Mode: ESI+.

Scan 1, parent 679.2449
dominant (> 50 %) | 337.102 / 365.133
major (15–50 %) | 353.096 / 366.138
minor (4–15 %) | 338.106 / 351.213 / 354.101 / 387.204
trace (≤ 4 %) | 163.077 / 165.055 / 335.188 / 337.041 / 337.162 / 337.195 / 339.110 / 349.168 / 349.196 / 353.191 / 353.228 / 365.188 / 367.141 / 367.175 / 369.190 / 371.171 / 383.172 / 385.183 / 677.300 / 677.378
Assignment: Formula candidates: C29H43O18+ (score 0.49, explains 95%). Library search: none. Eluted at 5.1 min.

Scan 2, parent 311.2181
dominant (> 50 %) | 105.033 [C7H5O+] / 149.059 [C9H9O2+]
minor (4–15 %) | 81.071 [C6H9+] / 83.086 [C6H11+] / 95.049 [C6H7O+] / 95.087 [C7H11+] / 105.071 [C8H9+] / 107.086 [C8H11+] / 109.102 [C8H13+] / 121.067 / 123.079 [C8H11O+] / 125.093 / 131.086 [C10H11+] / 147.079 [C10H11O+] / 147.117 [C11H15+] / 177.129 [C12H17O+] / 219.091 / 237.098 / 249.183 [C16H25O2+ loss of C2H6O2] / 275.198 [C18H27O2+ loss of 2 H2O] / 309.202
trace (≤ 4 %) | 91.055 / 93.070 / 119.084 / 135.075 / 155.106 / 197.014 / 247.083
Assignment: The ion is C18H31O4+. A better scan would help confirm this. Confidence 0.96. Eluted at 5.2 min.

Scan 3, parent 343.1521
dominant (> 50 %) | 105.033 [C7H5O+] / 163.074 [C10H11O2+]
minor (4–15 %) | 93.070 [C7H9+] / 106.037 / 107.086 [C8H11+] / 121.027 [C7H5O2+] / 125.096 [C8H13O+] / 149.058 [C9H9O2+] / 164.077 / 197.009
trace (≤ 4 %) | 95.085 / 121.065 / 121.100 / 123.079 / 133.099 / 135.116 / 137.094 / 139.111 / 147.078 / 149.092 / 151.075 / 157.124 / 163.110 / 178.998 / 193.119 / 209.120 / 285.069 / 325.167
Assignment: [M+H]+ of C20H22O5; best candidate, uncertain: Di(propylene glycol) dibenzoate, CC(COCC(C)OC(=O)c1ccccc1)OC(=O)c1ccccc1. Confidence 0.58. Eluted at 5.2 min.
Ranked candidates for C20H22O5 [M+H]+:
  0.58 Di(propylene glycol) dibenzoate, CC(COCC(C)OC(=O)c1ccccc1)OC(=O)c1ccccc1
  0.11 2-(2-benzoyloxypropoxy)propyl benzoate, CC(COC(=O)c1ccccc1)OCC(C)OC(=O)c1ccccc1
  0.10 3-(3-benzoyloxypropoxy)propyl benzoate, O=C(OCCCOCCCOC(=O)c1ccccc1)c1ccccc1
  0.09 2-(1-benzoyloxypropan-2-yloxy)propyl benzoate, CC(COC(=O)c1ccccc1)OC(C)COC(=O)c1ccccc1
  0.12 something else

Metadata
Organism: Homo sapiens
MS platform: maXis
Preparation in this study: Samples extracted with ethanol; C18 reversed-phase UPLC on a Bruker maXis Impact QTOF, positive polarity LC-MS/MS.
Method: C18 RP-UPLC maXis Impact positive mode
Clinical group: healthy late preterm infant
Material: oral cavity swab
Accession: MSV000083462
